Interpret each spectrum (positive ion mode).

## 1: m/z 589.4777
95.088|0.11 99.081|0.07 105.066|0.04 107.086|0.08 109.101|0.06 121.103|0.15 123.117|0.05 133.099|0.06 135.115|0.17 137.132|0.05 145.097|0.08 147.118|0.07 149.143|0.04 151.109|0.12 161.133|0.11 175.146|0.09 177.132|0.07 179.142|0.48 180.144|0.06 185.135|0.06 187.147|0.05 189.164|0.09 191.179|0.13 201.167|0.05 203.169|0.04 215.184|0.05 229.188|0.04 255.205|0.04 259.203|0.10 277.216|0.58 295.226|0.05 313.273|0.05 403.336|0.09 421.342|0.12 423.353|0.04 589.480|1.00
Tentative composition C37H65O5+. RT = 17.4 min.
Peak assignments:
99.081: C6H11O+
107.086: C8H11+
109.101: C8H13+
123.117: C9H15+
135.115: C10H15+
137.132: C10H17+
179.142: C12H19O+
187.147: C14H19+
189.164: C14H21+
191.179: C14H23+
259.203: C18H27O+
277.216: C18H29O2+
295.226: C18H31O3+
313.273: C19H37O3+
589.480: C37H65O5+ (precursor)

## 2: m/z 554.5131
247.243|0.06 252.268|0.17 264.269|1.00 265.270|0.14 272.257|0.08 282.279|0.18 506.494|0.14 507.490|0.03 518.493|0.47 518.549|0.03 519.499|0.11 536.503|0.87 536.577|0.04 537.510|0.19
Tentatively the lipid Cer 34:1;O3 (C34H67NO4, [M+H]+). RT = 17.4 min.
Peak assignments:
252.268: C17H34N+
264.269: C18H34N+
272.257: C16H34NO2+
282.279: C18H36NO+
518.493: C34H64NO2+
536.503: C34H66NO3+

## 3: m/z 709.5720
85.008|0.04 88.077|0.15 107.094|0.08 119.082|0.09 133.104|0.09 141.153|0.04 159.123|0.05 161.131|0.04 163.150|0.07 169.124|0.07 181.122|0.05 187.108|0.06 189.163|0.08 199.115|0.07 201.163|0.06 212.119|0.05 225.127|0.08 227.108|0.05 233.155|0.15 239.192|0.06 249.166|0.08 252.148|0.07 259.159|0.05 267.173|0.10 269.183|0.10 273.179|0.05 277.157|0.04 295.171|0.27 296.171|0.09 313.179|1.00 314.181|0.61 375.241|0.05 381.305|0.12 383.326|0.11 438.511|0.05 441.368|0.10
Tentative composition C44H78NaO5+. This ion alone may not settle the call. RT = 17.4 min.
Peak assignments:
181.122: C11H17O2+
187.108: C11H16NaO+
189.163: C14H21+
201.163: C15H21+
225.127: C16H17O+
267.173: C19H23O+
273.179: C16H26NaO2+
277.157: C20H21O+
313.179: C20H25O3+
314.181: C18H27NaO3+•

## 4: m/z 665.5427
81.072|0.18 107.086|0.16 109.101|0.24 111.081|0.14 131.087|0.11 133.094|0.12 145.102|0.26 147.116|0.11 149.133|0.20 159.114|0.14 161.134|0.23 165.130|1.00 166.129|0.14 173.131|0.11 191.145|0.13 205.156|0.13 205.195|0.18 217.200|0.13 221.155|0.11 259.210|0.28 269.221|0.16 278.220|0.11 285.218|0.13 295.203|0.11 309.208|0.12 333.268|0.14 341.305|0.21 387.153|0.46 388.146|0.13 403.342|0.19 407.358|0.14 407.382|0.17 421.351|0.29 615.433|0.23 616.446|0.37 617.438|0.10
Small ions: 173.131 C13H17+, 147.116 C11H15+, 109.101 C8H13+. RT = 17.4 min

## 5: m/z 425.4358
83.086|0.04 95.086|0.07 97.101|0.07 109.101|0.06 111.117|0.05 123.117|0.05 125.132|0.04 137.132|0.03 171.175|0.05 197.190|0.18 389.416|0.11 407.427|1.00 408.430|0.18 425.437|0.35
Neutral losses: 2 H2O to 389.416. Small ions: 109.101 C8H13+, 97.101 C7H13+, 95.086 C7H11+. RT = 17.4 min

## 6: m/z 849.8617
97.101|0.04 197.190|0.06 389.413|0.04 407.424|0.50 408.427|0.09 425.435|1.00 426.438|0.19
Tentative composition C56H113O4+. This ion alone may not settle the call. RT = 17.4 min.
Peak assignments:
97.101: C7H13+
197.190: C13H25O+
389.413: C28H53+
407.424: C28H55O+
425.435: C28H57O2+

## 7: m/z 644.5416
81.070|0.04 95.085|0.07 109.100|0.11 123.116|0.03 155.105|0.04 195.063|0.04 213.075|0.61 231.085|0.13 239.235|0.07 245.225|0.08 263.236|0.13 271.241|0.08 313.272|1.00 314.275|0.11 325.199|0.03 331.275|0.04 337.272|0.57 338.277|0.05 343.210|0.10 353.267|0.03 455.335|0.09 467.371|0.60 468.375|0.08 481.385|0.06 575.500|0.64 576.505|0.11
Tentative composition C37H74NO7+. RT = 17.4 min.
Peak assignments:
95.085: C7H11+
109.100: C8H13+
213.075: C10H13O5+
231.085: C10H15O6+
239.235: C16H31O+
245.225: C18H29+
263.236: C18H31O+
271.241: C20H31+
313.272: C19H37O3+
337.272: C21H37O3+
343.210: C18H31O6+

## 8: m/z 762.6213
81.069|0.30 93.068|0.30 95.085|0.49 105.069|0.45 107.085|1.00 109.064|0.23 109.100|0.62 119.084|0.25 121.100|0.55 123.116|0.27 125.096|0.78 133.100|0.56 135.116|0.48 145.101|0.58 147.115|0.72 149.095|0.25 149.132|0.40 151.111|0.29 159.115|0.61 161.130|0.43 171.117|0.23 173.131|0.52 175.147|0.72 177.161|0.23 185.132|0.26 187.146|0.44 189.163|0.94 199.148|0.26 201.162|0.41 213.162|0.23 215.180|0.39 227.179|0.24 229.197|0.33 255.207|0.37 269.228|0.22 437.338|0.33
Small ions: 173.131 C13H17+, 171.117 C13H15+, 159.115 C12H15+, 145.101 C11H13+, 135.116 C10H15+, 125.096 C8H13O+, 123.116 C9H15+, 107.085 C8H11+, 105.069 C8H9+, 95.085 C7H11+, 81.069 C6H9+. RT = 17.5 min

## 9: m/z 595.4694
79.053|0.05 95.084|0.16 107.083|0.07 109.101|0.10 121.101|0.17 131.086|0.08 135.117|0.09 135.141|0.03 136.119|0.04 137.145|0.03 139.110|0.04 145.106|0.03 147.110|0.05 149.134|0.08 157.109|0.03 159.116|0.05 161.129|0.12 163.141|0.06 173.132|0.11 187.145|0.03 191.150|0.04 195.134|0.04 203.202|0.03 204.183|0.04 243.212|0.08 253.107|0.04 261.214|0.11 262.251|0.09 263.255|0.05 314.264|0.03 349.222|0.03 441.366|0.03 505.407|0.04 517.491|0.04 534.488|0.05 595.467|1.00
Tentative composition C39H63O4+. RT = 17.5 min

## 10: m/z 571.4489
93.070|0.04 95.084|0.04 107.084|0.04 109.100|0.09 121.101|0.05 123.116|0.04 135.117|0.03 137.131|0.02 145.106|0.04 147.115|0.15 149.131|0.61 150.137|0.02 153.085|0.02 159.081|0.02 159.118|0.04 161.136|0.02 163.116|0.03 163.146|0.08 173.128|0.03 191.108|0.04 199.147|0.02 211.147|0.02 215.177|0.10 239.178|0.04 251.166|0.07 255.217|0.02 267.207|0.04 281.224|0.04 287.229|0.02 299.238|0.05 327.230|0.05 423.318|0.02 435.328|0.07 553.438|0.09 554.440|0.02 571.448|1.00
Tentative composition C40H59O2+. RT = 17.5 min.
Ranked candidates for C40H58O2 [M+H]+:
0.13 Cucumariaxanthin B, CC(C=CC=C(C)C=CC1C(C)C(=O)CCC1(C)C)=CC=CC=C(C)C=CC=C(C)C=CC1C(C)C(O)CCC1(C)C
0.05 CCCCCCCCCC=CC=CC=CC=CC=CC(=O)OCC=C(C)C=CC=C(C)C=CC1=C(C)CCCC1(C)C
0.03 CC(C=CC1=C(C)C(O)CCC1(C)C)=CC=CC(C)=CCCC=C(C)C=CC=C(C)C=CC1=C(C)C(O)CCC1(C)C
0.79 something else
Peak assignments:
93.070: C7H9+
107.084: C8H11+
109.100: C8H13+
123.116: C9H15+
135.117: C10H15+
215.177: C16H23+
239.178: C18H23+
281.224: C21H29+
327.230: C22H31O2+
553.438: C40H57O+
571.448: C40H59O2+ (precursor)

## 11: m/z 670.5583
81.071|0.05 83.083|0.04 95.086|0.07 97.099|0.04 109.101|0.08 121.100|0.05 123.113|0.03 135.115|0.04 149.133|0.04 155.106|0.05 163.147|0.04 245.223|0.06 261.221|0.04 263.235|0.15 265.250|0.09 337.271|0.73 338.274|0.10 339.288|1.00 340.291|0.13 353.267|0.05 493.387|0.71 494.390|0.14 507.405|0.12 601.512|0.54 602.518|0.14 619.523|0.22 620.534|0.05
C39H76NO7+; most likely C39H72O7 as [M+NH4]+. No structure assigned. RT = 17.5 min

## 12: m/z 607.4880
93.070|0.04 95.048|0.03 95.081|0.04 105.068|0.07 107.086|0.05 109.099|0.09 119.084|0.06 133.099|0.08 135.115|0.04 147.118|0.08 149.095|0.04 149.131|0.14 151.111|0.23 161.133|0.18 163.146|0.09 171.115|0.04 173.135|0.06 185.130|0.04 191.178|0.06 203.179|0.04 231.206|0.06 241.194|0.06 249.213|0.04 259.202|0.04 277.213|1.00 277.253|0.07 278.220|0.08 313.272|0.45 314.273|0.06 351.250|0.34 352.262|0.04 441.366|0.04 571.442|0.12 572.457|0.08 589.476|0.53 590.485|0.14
Tentative composition C37H67O6+. This ion alone may not settle the call. RT = 17.6 min.
Peak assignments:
93.070: C7H9+
149.095: C10H13O+
151.111: C10H15O+
163.146: C12H19+
191.178: C14H23+
241.194: C18H25+
313.272: C19H37O3+
351.250: C21H35O4+
589.476: C37H65O5+
590.485: C37H66O5+•

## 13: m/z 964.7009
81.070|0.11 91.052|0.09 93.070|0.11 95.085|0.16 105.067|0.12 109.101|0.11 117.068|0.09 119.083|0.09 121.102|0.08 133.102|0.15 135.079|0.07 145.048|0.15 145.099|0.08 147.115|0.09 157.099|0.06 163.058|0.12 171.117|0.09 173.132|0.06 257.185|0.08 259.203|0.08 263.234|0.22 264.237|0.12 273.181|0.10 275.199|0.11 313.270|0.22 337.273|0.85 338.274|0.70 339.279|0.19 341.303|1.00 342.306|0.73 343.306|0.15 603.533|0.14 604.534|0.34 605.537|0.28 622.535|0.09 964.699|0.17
Small ions: 173.132 C13H17+, 147.115 C11H15+, 109.101 C8H13+, 95.085 C7H11+, 93.070 C7H9+, 81.070 C6H9+. RT = 17.6 min

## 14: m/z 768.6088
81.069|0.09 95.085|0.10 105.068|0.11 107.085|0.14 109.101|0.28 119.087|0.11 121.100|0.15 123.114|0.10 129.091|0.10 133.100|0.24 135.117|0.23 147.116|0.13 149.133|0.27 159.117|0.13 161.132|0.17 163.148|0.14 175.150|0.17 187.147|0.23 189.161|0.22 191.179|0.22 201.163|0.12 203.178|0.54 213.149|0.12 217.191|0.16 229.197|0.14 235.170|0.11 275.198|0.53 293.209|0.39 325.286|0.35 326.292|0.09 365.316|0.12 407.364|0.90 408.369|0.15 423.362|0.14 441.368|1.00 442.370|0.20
C48H82NO6+; most likely C48H78O6 as [M+NH4]+. No structure assigned. RT = 17.6 min.
Peak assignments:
81.069: C6H9+
95.085: C7H11+
107.085: C8H11+
109.101: C8H13+
129.091: C7H13O2+
135.117: C10H15+
147.116: C11H15+
163.148: C12H19+
187.147: C14H19+
191.179: C14H23+
201.163: C15H21+
203.178: C15H23+
213.149: C15H19N+•
275.198: C18H27O2+
293.209: C18H29O3+
325.286: C24H37+
365.316: C27H41+
407.364: C30H47+
423.362: C30H47O+
441.368: C30H49O2+

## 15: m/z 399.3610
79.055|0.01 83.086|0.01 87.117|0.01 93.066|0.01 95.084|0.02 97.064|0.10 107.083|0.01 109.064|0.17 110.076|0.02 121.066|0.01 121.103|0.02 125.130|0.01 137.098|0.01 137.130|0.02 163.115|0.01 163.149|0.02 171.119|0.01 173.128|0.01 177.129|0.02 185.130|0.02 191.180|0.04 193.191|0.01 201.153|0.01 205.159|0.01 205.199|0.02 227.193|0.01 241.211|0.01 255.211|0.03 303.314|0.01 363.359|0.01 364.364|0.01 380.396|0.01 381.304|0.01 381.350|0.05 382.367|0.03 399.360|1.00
C28H47O+; most likely C28H46O as [M+H]+. No structure assigned. Class: Steroids and steroid derivatives. RT = 17.6 min.
Ranked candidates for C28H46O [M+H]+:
0.29 CCC(C)CCCC(C)C1CCC2C3CCC4=CC(=O)CCC4(C)C3CCC12C
0.11 Dihydrotachysterol, CC1CCC(O)CC1=CC=C1CCCC2(C)C1CCC2C(C)C=CC(C)C(C)C
0.06 campest-4-en-3-one, CC(C)C(C)CCC(C)C1CCC2C3CCC4=CC(=O)CCC4(C)C3CCC12C
0.05 CC(C)CCCC(C)C1CCC2C3C(C)CC4=CC(=O)CCC4(C)C3CCC12C
0.03 CCC(CCCC(C)C)C1CCC2C3CCC4=CC(=O)CCC4(C)C3CCC12C
0.46 something else
Peak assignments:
79.055: C6H7+
87.117: C6H15+
95.084: C7H11+
97.064: C6H9O+
109.064: C7H9O+
205.159: C14H21O+
381.350: C28H45+
399.360: C28H47O+ (precursor)

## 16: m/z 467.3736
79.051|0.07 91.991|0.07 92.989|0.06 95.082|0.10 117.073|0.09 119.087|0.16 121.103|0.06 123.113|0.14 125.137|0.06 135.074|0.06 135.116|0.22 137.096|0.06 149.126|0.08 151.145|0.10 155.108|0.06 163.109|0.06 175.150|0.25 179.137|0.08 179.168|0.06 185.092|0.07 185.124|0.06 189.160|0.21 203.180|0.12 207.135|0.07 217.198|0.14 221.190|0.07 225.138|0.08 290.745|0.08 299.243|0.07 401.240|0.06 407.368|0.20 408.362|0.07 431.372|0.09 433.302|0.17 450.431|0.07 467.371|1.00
Small ions: 137.096 C9H13O+, 135.116 C10H15+. RT = 17.6 min

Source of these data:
Organism or sample type: Euphorbia lathyris
MS platform: Maxis II q-TOF
Preparation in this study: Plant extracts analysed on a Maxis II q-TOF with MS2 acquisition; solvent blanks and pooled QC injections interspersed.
Project: Various plant parts
MassIVE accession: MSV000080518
